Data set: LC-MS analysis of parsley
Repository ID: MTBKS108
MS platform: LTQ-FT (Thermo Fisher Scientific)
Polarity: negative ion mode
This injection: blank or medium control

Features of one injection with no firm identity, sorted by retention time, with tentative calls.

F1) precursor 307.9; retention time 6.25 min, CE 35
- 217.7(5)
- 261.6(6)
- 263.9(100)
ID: Likely inorganic or metal-containing ion. This scan alone may not settle the call. Confidence 0.77.

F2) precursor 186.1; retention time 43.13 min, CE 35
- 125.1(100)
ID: Tentative composition C9H16NO3-. This scan alone may not settle the call.

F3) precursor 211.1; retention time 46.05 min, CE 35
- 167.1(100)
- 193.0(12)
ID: Ion formula C11H15O4-; adduct and structure open. This scan alone may not settle the call.

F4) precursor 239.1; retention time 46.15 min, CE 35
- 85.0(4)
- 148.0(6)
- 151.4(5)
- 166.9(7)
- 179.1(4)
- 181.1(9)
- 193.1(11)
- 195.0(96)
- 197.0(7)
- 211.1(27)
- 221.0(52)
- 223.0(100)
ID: Tentative composition C12H15O5-. The call may need more than this one scan.

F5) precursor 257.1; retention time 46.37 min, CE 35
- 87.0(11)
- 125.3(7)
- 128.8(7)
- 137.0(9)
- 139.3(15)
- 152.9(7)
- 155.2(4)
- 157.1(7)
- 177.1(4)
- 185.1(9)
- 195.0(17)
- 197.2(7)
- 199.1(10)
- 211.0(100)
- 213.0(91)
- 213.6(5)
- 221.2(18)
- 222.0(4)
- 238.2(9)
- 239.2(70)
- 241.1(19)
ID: Tentative composition C12H17O6-. Another ion of the same compound would help confirm this.

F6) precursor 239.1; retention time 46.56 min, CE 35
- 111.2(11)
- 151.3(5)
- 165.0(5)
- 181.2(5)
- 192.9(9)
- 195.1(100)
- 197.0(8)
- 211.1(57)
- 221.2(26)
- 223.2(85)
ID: Tentative composition C12H15O5-. The call may need more than this one scan.

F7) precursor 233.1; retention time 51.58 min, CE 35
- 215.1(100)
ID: Ion formula C11H21O3S-; adduct and structure open. This scan alone may not settle the call.

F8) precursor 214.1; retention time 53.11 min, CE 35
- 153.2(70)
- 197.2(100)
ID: Tentative composition C11H20NO3-. This scan alone may not settle the call.

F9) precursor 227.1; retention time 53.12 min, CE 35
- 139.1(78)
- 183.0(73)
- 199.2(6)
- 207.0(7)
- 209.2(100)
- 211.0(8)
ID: Tentative composition C11H15O5-. The call may need more than this one scan. The spectrum may be mixed.

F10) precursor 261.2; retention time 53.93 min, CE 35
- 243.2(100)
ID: Ion formula C13H25O3S-; adduct and structure open. This scan alone may not settle the call.

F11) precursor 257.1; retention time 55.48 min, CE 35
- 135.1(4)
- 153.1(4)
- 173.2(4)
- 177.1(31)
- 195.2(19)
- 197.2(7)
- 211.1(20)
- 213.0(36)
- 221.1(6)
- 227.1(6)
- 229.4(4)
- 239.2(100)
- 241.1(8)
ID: Tentative composition C13H21O5-. The call may need more than this one scan.

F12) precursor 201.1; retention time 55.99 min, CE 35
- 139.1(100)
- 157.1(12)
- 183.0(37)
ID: Ion formula C10H17O4-; adduct and structure open. This scan alone may not settle the call. The spectrum may be mixed.

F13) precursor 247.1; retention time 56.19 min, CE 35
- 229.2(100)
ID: Ion formula C12H23O3S-; adduct and structure open. This scan alone may not settle the call.

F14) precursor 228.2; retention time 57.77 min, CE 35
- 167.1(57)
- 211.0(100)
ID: Tentative composition C12H22NO3-. This scan alone may not settle the call.

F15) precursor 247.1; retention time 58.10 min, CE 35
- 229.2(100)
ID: Tentative composition C12H23O3S-. This scan alone may not settle the call.
